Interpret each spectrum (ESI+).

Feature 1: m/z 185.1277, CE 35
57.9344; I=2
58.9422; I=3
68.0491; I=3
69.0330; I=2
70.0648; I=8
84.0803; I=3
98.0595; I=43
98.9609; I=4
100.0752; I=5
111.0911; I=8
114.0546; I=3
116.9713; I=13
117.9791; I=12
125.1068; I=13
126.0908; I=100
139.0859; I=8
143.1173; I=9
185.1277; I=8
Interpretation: Main product ions: 143.1173 C7H15N2O+, 126.0908 C7H12NO+, 125.1068 C7H13N2+, 111.0911 C6H11N2+, 98.0595 C5H8NO+, 70.0648 C4H8N+. Likely N-[3-(2-oxopyrrolidin-1-yl)propyl]acetamide, CC(=O)NCCCN1CCCC1=O (C9H16N2O2, [M+H]+). Estimated probability 0.75. Retention time: 167 s.
Possible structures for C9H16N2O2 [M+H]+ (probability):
0.75 N-[3-(2-oxopyrrolidin-1-yl)propyl]acetamide, CC(=O)NCCCN1CCCC1=O
0.25 not listed

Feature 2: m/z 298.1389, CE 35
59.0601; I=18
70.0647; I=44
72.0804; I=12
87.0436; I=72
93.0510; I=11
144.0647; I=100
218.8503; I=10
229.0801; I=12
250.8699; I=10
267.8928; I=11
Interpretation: Assigned ions: 229.0801 C9H13N2O5+, 144.0647 C6H10NO3+, 87.0436 C4H7O2+, 72.0804 C4H10N+, 70.0647 C4H8N+, 59.0601 C2H7N2+. Ion formula probably C13H20N3O5+. Estimated probability 0.51. The spectrum may be mixed. Retention time: 167 s.

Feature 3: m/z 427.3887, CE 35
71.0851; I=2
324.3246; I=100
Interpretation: Tentatively carboxymethyl-dimethyl-[3-(octadecanoylamino)propyl]azanium, CCCCCCCCCCCCCCCCCC(=O)NCCC[N+](C)(C)CC(=O)[O-] or a related isomer (C25H50N2O3, [M+H]+). Estimated probability 0.53. Retention time: 168 s.
Possible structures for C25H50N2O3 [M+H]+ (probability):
0.53 carboxymethyl-dimethyl-[3-(octadecanoylamino)propyl]azanium, CCCCCCCCCCCCCCCCCC(=O)NCCC[N+](C)(C)CC(=O)[O-]
0.03 CC(C)CCCCCCCCCCCCCCC(=O)NCCC[N+](C)(C)CC(=O)[O-]
0.44 not listed

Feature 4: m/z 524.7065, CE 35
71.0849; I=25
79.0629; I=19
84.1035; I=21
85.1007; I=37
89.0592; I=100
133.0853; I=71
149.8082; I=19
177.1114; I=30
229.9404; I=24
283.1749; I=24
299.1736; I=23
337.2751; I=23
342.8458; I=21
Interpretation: No confident match or formula. Retention time: 169 s.

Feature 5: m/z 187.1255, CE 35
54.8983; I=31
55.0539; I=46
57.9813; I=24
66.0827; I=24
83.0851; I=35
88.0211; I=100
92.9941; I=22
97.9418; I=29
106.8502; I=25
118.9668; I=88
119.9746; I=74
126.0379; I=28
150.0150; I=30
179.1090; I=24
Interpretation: Not annotated. Retention time: 169 s.

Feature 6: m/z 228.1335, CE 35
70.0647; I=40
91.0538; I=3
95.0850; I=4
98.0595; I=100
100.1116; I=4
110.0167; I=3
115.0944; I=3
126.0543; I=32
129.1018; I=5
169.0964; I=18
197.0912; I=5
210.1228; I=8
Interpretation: Fragments: 126.0543 C6H8NO2+, 98.0595 C5H8NO+, 70.0647 C4H8N+. Ion C10H18N3O3+, likely [M+H]+ of C10H17N3O3; structure open. Estimated probability 0.82. The spectrum may be mixed. Retention time: 169 s.
Possible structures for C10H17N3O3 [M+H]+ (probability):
0.20 CNC(=O)C(C)NC(=O)C1CCCN1C=O (in silico)
0.80 not listed

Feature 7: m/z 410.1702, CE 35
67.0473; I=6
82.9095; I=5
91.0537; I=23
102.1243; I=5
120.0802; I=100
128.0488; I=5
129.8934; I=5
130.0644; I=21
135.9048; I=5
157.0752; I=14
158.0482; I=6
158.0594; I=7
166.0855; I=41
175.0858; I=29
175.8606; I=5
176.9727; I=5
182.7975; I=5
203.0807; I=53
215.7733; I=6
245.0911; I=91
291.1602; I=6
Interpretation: Main product ions: 245.0911 C13H13N2O3+, 203.0807 C11H11N2O2+, 120.0802 C8H10N+. Ion C22H24N3O5+, likely [M+H]+ of C22H23N3O5; structure open. Estimated probability 0.81. Retention time: 170 s.
Possible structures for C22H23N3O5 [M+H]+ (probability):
0.17 O=C(CC1NC(=O)C(Cc2ccccc2)NC1=O)NC(Cc1ccccc1)C(=O)O (in silico)
0.83 not listed

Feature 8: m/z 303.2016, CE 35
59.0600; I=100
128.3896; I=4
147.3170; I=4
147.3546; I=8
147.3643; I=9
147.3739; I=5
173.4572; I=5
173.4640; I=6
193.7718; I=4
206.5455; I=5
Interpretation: Ion formula probably C13H27N4O4+. This ion alone may not settle the call. Estimated probability 0.53. Retention time: 170 s.

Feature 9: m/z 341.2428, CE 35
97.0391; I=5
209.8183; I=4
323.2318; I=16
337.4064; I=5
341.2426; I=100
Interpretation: Ion formula probably C18H33N2O4+. This ion alone may not settle the call. Estimated probability 0.85. Retention time: 171 s.

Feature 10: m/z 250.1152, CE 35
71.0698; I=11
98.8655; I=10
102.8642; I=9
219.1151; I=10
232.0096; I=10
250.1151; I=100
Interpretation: The ion is C10H17N3NaO3+. This ion alone may not settle the call. Retention time: 171 s.

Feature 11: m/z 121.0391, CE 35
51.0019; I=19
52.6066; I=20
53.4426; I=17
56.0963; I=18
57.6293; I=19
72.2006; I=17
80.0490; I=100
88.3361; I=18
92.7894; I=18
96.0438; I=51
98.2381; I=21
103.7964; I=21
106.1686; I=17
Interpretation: The ion is C6H5N2O+. This scan alone may not settle the call. Much of the strong signal is not assigned to this ion. Retention time: 172 s.

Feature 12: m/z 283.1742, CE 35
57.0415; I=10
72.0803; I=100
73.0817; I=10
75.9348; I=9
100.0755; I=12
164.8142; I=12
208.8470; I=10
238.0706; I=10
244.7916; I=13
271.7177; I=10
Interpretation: Not annotated. Retention time: 174 s.

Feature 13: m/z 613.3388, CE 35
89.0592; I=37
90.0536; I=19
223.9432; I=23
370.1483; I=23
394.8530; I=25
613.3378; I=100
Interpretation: Ion formula probably C26H54NaO14+. This scan alone may not settle the call. Retention time: 174 s.

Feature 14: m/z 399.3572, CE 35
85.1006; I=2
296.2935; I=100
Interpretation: Tentatively pendecamaine, CCCCCCCCCCCCCCCC(=O)NCCC[N+](C)(C)CC(=O)[O-] or a related isomer (C23H46N2O3, [M+H]+). Estimated probability 0.53. Retention time: 175 s.
Possible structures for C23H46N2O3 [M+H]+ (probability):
0.53 pendecamaine, CCCCCCCCCCCCCCCC(=O)NCCC[N+](C)(C)CC(=O)[O-]
0.47 not listed

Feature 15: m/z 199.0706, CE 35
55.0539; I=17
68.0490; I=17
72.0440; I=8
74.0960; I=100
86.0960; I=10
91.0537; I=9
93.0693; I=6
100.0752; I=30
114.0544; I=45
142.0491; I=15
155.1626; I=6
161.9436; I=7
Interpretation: The ion is C8H11N2O4+. This scan alone may not settle the call. Estimated probability 0.97. The spectrum may be mixed. Retention time: 175 s.

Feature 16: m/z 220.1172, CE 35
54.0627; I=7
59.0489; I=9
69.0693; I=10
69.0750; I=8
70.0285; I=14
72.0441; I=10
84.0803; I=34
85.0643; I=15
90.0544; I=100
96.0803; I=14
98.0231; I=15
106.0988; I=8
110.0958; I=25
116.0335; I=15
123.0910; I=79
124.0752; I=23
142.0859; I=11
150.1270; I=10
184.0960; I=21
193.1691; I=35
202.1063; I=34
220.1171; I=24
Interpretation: Fragment formulas: 202.1063 C9H16NO4+, 110.0958 C7H12N+, 90.0544 C3H8NO2+, 84.0803 C5H10N+. Likely pantothenic acid, CC(C)(CO)C(O)C(=O)NCCC(=O)O (C9H17NO5, [M+H]+). Class: Organooxygen compounds. Estimated probability 0.87. Retention time: 176 s.
Possible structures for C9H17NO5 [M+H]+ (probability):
0.87 pantothenic acid, CC(C)(CO)C(O)C(=O)NCCC(=O)O
0.13 not listed

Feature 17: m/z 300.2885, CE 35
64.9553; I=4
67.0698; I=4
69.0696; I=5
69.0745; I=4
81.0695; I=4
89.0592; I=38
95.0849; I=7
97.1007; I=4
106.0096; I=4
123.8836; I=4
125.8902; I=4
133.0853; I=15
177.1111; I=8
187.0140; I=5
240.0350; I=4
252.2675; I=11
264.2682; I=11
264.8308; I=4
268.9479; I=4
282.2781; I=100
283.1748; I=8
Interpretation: Peaks explained: 282.2781 C18H36NO+, 264.2682 C18H34N+, 252.2675 C17H34N+, 95.0849 C7H11+. Ion C18H38NO2+, likely [M+H]+ of C18H37NO2; structure open. Estimated probability 0.80. Retention time: 176 s.

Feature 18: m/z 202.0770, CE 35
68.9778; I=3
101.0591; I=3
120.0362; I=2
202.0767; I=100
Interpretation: Likely inorganic or metal-containing ion. This scan alone may not settle the call. Estimated probability 0.78. Retention time: 176 s.

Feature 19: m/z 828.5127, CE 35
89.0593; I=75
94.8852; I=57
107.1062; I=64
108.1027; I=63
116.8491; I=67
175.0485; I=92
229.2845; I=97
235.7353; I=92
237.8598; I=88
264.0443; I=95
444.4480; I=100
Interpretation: Ion formula probably C36H78NO19+. This scan alone may not settle the call. Much of the strong signal is not assigned to this ion. Retention time: 177 s.

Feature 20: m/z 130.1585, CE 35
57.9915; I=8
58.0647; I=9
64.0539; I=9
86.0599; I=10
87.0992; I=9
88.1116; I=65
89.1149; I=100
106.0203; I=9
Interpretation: Assigned ions: 88.1116 C5H14N+, 58.0647 C3H8N+. The ion is C8H20N+. Much of the strong signal is not assigned to this ion. Retention time: 177 s.

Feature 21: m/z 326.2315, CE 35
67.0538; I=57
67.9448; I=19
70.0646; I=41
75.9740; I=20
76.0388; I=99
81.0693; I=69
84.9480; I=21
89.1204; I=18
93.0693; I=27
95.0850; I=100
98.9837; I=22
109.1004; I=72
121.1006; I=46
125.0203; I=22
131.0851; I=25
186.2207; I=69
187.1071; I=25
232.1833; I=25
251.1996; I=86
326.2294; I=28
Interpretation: Fragments: 251.1996 C16H27O2+, 186.2207 C12H28N+, 109.1004 C8H13+, 95.0850 C7H11+, 81.0693 C6H9+, 76.0388 C2H6NO2+. A weak lead: FA 16:2;O amide of glycine, C18H31NO4, [M+H]+. Estimated probability 0.52. Retention time: 178 s.

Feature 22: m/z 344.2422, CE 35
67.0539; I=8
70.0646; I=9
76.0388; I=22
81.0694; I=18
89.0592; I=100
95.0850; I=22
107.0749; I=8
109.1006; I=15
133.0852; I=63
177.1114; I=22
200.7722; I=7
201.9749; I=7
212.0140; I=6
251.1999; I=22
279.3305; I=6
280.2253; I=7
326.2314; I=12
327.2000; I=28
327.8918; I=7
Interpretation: Ion C18H34NO5+, likely [M+H]+ of C18H33NO5; structure open. Estimated probability 0.85. The spectrum may be mixed. Retention time: 178 s.
Possible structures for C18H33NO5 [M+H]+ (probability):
0.18 O=C(O)CNC(=O)CCCCCCCCC(=O)CCCCCCO (in silico)
0.82 not listed

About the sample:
Sample origin: Homo sapiens
MS platform: Obitrap ID-X Tribrid
Study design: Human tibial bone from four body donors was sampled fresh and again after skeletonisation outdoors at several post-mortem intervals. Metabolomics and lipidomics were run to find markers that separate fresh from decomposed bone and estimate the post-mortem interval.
Clinical group: deceased body donor
Time: 2-10 days (fresh, pre-placement)
Material: tibial bone
Method: HILIC, positive ESI, metabolomics
Decomposition stage: Fresh
Project: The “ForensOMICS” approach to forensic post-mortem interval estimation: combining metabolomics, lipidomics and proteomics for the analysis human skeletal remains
